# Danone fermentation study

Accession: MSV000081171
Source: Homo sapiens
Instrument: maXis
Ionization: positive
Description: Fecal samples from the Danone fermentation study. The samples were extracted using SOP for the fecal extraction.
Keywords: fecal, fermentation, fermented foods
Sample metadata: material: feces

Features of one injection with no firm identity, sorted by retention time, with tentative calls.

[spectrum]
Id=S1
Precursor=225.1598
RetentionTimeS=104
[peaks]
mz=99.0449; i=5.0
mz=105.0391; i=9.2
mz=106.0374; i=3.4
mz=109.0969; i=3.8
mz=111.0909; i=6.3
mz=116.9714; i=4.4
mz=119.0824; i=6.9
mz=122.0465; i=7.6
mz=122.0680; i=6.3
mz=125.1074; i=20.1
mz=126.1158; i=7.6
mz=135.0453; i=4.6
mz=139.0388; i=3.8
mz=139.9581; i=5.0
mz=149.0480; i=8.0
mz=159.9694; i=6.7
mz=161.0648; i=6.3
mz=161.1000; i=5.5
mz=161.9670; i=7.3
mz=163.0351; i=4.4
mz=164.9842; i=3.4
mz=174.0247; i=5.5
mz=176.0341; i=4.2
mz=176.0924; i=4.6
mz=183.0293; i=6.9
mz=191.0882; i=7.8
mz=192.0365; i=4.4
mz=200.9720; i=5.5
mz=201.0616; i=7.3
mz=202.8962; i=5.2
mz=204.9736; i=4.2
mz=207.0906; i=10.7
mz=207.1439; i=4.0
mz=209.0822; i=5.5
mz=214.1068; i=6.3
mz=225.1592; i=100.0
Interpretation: Tentative composition C12H21N2O2+.

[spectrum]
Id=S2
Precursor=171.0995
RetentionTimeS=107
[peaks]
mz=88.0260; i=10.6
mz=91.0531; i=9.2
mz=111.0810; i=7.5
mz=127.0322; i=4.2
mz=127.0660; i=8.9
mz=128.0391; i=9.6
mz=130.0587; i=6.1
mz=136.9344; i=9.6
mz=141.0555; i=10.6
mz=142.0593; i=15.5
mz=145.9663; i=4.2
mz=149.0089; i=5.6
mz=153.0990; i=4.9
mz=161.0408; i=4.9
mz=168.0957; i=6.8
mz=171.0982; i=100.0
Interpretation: Tentative composition C7H16NaO3+. This scan alone may not settle the call.

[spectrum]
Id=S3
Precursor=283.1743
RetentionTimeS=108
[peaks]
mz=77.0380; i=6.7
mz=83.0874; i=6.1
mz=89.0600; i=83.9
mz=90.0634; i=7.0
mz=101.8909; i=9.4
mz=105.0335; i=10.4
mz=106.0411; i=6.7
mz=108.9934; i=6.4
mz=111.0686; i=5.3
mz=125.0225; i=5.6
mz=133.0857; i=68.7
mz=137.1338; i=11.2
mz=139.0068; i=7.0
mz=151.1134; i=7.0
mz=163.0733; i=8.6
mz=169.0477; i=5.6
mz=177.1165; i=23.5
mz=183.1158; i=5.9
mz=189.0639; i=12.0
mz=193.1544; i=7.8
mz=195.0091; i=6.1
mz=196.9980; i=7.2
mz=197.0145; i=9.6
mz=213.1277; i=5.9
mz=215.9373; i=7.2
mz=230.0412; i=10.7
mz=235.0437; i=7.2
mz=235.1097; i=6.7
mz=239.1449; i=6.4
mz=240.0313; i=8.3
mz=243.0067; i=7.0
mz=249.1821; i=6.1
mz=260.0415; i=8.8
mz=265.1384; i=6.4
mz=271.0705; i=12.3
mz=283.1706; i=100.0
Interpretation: By mass alone: 89.0600 C4H9O2+, 77.0380 C6H5+. Possible markers: 89.0600 (polyethylene glycol unit). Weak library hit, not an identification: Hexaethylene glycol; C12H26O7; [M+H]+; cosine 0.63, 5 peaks.
